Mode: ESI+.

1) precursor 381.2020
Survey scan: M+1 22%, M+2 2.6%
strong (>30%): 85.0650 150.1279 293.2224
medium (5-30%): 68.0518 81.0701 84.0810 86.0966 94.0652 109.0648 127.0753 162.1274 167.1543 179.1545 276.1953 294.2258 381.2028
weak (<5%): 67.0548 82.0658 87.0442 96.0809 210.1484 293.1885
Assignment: Formula candidates: C19H29N2O6+ (89% of fragment height). Top candidate: [M+H]+ of C19H28N2O6. Assuming C19H29N2O6+: fragments: 293.2224 C17H29N2O2+, 276.1953 C17H26NO2+, 179.1545 C11H19N2+, 167.1543 C10H19N2+, 162.1274 C11H16N+, 150.1279 C10H16N+, 127.0753 C7H11O2+, 109.0648 C7H9O+, 94.0652 C6H8N+, 86.0966 C5H12N+, 85.0650 C5H9O+, 84.0810 C5H10N+, 81.0701 C6H9+. Retention 8.3 min. Energy setting: 30.

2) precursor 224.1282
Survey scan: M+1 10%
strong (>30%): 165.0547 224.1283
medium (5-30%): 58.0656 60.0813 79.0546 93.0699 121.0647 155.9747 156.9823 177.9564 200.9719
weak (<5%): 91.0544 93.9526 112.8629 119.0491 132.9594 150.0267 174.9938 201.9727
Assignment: Best ion formula, uncertain: C12H18NO3+. Retention 8.3 min. Energy setting: 30.
Peak formulas, by exact mass: 58.0656 C3H8N+ (C9H10O3 lost); 60.0813 C3H10N+ (C9H8O3 lost); 79.0546 C6H7+ (C6H11NO3 lost); 91.0544 C7H7+ (C5H11NO3 lost); 93.0699 C7H9+ (C5H9NO3 lost); 119.0491 C8H7O+ (C4H11NO2 lost); 121.0647 C8H9O+ (C4H9NO2 lost); 165.0547 C9H9O3+ (C3H9N lost); 224.1283 C12H18NO3+ (precursor)

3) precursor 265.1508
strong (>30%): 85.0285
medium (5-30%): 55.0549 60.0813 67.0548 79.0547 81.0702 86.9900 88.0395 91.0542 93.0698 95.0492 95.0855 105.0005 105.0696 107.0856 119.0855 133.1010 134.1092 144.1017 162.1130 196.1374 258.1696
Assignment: Fragments with one fitting formula: 162.1130 C7H16NO3+, 144.1017 C7H14NO2+, 107.0856 C8H11+, 95.0855 C7H11+, 95.0492 C6H7O+, 93.0698 C7H9+, 88.0395 C3H6NO2+, 85.0285 C4H5O2+, 81.0702 C6H9+, 79.0547 C6H7+, 60.0813 C3H10N+, 55.0549 C4H7+. Formula candidates: C9H21N4O5+ (85% of fragment height). Retention 8.0 min. Energy setting: 30.

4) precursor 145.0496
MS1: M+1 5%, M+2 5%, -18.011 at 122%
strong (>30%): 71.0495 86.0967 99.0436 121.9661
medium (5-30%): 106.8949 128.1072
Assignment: Mass differences fit CH2O2 to 99.0436, C2H2O3 to 71.0495. Fragments with one fitting formula: 71.0495 C4H7O+. Retention 8.4 min. Energy setting: 30.

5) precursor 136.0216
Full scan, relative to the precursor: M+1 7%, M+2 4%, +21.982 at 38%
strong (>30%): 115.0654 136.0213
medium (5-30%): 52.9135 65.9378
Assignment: Best ion formula, uncertain: C7H6NS+. Retention 7.9 min. Energy setting: 30.

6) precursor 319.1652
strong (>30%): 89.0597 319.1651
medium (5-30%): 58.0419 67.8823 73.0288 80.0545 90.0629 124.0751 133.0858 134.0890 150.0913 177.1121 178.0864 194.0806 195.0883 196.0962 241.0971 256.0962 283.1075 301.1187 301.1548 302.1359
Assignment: Ion C17H23N2O4+, likely [M+H]+ of C17H22N2O4; structure open. The spectrum may be mixed. Retention 7.5 min. Energy setting: 30.
Peak formulas, by exact mass: 73.0288 C3H5O2+; 124.0751 C7H10NO+ (C10H13NO3 lost); 150.0913 C9H12NO+ (C8H11NO3 lost); 178.0864 C10H12NO2+ (C7H11NO2 lost); 194.0806 C10H12NO3+ (C7H11NO lost); 195.0883 C10H13NO3+•; 196.0962 C10H14NO3+ (C7H9NO lost); 241.0971 C14H13N2O2+ (C3H10O2 lost); 256.0962 C15H14NO3+ (C2H9NO lost); 301.1548 C17H21N2O3+ (H2O lost); 319.1651 C17H23N2O4+ (precursor)

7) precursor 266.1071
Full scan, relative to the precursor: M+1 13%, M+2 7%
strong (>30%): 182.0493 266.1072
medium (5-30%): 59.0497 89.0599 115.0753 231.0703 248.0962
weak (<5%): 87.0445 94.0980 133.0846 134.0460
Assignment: Likely CSc1nc(NCC=C(C)CO)c2[nH]cnc2n1 (C11H15N5OS, [M+H]+). Class: Imidazopyrimidines. Retention 7.3 min. Energy setting: 30.
Candidates for C11H15N5OS [M+H]+, with the chance of each: 78% CSc1nc(NCC=C(C)CO)c2[nH]cnc2n1; 22% something else
Peak formulas, by exact mass: 59.0497 C3H7O+; 182.0493 C6H8N5S+ (C5H8O lost); 231.0703 C11H11N4S+ (H2O + NH3 lost); 248.0962 C11H14N5S+ (H2O lost); 266.1072 C11H16N5OS+ (precursor)

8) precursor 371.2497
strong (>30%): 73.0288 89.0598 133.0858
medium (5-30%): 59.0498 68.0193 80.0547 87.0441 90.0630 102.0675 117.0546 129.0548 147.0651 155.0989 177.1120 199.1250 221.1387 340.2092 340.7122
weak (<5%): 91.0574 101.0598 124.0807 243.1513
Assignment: Fragments with one fitting formula: 129.0548 C6H9O3+, 117.0546 C5H9O3+, 89.0598 C4H9O2+, 87.0441 C4H7O2+, 73.0288 C3H5O2+, 59.0498 C3H7O+. The spectrum may be mixed. Retention 8.5 min. Energy setting: 30.

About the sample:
Mass spectrometer: Thermo Scientific Q Exactive Plus
